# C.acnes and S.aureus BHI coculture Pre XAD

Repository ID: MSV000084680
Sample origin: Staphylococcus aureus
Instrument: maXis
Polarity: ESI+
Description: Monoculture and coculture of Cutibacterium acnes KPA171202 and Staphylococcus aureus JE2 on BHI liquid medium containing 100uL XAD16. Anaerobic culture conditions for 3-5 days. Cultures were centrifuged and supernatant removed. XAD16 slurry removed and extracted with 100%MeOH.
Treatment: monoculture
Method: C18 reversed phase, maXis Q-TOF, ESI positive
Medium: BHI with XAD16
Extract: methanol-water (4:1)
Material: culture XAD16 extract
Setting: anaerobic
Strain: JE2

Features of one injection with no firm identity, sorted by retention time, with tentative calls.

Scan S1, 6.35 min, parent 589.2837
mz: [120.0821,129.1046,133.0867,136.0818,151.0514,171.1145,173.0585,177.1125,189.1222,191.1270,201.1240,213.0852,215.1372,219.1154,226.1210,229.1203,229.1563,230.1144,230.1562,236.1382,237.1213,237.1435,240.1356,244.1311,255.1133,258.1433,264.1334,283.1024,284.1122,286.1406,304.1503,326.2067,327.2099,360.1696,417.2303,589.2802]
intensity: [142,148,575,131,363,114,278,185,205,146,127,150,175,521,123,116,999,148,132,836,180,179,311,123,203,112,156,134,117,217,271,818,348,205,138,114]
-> Small ions: 133.0867 C6H13O3+. Possible markers: 133.0867 (polyethylene glycol unit). Formula: undetermined. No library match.

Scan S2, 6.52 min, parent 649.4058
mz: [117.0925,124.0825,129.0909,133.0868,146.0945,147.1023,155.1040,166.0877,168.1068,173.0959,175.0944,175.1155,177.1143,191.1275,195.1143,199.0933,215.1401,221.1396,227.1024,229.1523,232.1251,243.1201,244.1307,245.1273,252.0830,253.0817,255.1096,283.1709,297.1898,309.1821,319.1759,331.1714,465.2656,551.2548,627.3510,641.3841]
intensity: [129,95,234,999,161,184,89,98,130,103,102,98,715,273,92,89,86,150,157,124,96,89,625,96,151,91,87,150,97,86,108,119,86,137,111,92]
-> Small ions: 147.1023 C7H15O3+, 133.0868 C6H13O3+. Possible markers: 133.0868 (polyethylene glycol unit). Formula: undetermined. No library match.

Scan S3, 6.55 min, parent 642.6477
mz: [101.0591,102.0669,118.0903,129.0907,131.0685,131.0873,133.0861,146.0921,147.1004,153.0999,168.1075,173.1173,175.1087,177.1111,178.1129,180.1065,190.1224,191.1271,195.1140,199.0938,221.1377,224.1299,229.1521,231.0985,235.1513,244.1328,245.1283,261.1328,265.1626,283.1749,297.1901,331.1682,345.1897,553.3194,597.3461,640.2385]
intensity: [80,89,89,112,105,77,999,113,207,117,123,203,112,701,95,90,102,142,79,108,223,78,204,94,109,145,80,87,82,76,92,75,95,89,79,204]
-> Small ions: 173.1173 C9H17O3+, 146.0921 C5H12N3O2+, 133.0861 C6H13O3+. Possible markers: 133.0861 (polyethylene glycol unit). Formula: undetermined. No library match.

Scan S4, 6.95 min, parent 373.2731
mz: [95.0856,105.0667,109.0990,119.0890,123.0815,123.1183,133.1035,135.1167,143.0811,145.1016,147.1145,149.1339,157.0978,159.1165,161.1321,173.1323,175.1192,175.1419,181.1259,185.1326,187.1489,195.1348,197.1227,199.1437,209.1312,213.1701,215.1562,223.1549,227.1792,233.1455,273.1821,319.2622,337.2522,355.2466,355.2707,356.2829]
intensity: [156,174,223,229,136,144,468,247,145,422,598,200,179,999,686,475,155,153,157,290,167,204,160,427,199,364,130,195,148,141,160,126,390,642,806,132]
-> Mass differences fit 2 H2O to 337.2522. Composition C24H37O3+; not identified further. Some main peaks are unassigned, so the spectrum may be mixed.

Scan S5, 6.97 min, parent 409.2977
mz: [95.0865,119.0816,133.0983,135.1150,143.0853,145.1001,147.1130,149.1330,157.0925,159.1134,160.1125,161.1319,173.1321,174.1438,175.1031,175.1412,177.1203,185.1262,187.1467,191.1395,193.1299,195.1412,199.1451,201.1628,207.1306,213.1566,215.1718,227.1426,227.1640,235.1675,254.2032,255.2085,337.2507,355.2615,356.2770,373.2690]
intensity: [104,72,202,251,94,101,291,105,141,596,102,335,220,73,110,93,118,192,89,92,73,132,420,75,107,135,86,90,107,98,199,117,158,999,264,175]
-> Small ions: 173.1321 C13H17+, 161.1319 C12H17+, 147.1130 C6H15N2O2+. Formula: undetermined. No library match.

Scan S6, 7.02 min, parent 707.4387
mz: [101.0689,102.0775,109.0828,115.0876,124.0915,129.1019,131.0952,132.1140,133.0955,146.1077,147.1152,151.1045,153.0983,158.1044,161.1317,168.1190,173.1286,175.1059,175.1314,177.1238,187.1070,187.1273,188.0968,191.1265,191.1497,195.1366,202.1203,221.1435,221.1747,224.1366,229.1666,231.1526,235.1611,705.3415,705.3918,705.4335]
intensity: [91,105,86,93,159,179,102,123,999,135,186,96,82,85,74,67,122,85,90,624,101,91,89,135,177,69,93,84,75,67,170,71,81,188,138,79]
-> Small ions: 173.1286 C8H17N2O2+, 161.1317 C12H17+. Formula: undetermined. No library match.

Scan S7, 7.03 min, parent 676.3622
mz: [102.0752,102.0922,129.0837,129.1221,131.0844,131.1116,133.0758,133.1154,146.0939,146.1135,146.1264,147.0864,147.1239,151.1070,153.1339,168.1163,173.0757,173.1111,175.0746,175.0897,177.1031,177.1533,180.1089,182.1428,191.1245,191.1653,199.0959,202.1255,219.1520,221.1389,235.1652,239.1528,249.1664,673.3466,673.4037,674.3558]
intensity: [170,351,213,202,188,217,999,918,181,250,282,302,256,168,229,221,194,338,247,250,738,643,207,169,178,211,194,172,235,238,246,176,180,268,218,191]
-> Small ions: 147.1239 C5H15N4O+, 133.0758 C8H9N2+, 102.0922 C5H12NO+. Formula: undetermined. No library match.

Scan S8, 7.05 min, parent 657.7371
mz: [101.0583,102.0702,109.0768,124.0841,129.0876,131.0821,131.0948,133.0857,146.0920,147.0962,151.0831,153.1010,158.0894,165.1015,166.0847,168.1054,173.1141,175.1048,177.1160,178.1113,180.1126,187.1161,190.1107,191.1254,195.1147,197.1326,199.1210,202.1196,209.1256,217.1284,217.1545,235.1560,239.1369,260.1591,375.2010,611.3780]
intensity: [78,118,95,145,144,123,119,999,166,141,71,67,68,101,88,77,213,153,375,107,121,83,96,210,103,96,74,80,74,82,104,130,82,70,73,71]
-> Small ions: 146.0920 C5H12N3O2+, 109.0768 C6H9N2+. Formula: undetermined. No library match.

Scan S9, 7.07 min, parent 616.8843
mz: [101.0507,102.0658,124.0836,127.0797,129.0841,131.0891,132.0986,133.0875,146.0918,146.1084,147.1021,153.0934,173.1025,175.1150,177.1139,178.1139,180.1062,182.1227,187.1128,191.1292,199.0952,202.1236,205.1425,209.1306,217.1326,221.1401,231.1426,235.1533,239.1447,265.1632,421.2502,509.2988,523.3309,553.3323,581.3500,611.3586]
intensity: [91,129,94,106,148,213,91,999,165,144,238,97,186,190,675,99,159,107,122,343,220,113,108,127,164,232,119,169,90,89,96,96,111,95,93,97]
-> Small ions: 173.1025 C6H13N4O2+, 147.1021 C7H15O3+, 146.0918 C5H12N3O2+. Formula: undetermined. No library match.

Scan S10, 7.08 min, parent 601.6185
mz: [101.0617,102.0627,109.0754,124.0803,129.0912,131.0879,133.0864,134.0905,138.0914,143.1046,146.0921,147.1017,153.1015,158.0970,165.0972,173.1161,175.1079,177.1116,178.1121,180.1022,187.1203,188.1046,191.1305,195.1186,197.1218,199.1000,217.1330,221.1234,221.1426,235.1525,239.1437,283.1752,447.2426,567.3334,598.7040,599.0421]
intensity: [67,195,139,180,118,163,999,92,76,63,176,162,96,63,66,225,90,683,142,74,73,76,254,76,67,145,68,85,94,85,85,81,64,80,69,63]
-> Small ions: 147.1017 C7H15O3+, 146.0921 C5H12N3O2+, 133.0864 C6H13O3+. Possible markers: 133.0864 (polyethylene glycol unit). Formula: undetermined. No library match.

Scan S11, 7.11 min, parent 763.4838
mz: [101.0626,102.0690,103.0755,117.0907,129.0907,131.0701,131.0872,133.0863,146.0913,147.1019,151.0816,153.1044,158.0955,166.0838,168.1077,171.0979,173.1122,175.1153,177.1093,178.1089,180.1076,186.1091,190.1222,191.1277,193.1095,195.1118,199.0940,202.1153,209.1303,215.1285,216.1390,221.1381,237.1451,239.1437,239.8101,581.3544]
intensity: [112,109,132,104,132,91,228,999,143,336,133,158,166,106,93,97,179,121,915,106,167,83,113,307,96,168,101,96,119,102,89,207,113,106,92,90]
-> Small ions: 147.1019 C7H15O3+, 133.0863 C6H13O3+, 103.0755 C5H11O2+. Possible markers: 133.0863 (polyethylene glycol unit). Formula: undetermined. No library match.

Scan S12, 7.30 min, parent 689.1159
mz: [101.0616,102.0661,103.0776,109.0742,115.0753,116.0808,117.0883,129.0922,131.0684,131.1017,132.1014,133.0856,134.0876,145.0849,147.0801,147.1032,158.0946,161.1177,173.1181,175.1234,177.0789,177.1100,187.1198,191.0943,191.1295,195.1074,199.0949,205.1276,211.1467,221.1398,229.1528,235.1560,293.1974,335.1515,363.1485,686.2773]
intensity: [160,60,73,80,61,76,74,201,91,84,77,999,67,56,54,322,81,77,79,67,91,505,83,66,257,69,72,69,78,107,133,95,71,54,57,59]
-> Small ions: 173.1181 C9H17O3+, 161.1177 C8H17O3+, 115.0753 C6H11O2+. Formula: undetermined. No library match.

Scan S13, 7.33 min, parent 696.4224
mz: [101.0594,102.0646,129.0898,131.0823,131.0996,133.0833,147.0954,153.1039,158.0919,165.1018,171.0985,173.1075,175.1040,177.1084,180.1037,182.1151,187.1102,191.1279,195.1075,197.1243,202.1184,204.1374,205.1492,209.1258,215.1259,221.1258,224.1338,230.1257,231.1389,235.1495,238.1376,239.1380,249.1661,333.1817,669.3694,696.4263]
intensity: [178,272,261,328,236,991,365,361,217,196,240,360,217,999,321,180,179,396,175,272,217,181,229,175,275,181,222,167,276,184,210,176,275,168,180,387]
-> Small ions: 173.1075 C11H13N2+, 158.0919 C6H12N3O2+. Formula: undetermined. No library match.

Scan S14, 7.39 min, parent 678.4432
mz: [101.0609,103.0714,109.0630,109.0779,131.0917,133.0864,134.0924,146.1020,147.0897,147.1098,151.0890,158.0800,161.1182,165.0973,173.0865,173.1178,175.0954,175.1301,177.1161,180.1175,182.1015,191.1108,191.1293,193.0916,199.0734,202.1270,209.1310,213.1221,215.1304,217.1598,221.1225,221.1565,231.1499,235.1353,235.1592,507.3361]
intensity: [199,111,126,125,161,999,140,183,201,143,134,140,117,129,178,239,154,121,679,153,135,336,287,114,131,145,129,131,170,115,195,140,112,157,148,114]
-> Small ions: 173.1178 C9H17O3+, 133.0864 C6H13O3+. Possible markers: 133.0864 (polyethylene glycol unit). Formula: undetermined. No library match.

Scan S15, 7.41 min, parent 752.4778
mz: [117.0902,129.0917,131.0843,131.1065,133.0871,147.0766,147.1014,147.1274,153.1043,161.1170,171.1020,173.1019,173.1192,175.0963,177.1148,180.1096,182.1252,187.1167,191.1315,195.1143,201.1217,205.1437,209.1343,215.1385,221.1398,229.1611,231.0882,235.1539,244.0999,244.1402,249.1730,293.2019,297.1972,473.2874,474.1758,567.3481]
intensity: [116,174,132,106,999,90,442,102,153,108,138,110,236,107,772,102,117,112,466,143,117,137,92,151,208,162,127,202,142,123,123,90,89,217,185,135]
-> Small ions: 171.1020 C9H15O3+, 147.0766 C5H11N2O3+, 129.0917 C7H13O2+. Formula: undetermined. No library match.

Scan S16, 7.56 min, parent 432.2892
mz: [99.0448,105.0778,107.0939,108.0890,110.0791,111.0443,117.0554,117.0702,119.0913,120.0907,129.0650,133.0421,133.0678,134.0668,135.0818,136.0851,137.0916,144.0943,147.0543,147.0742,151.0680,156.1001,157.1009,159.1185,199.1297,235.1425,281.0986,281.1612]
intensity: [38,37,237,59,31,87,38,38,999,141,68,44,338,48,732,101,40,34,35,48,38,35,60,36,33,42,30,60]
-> Small ions: 157.1009 C12H13+, 129.0650 C5H9N2O2+, 111.0443 C6H7O2+. Formula: undetermined. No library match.
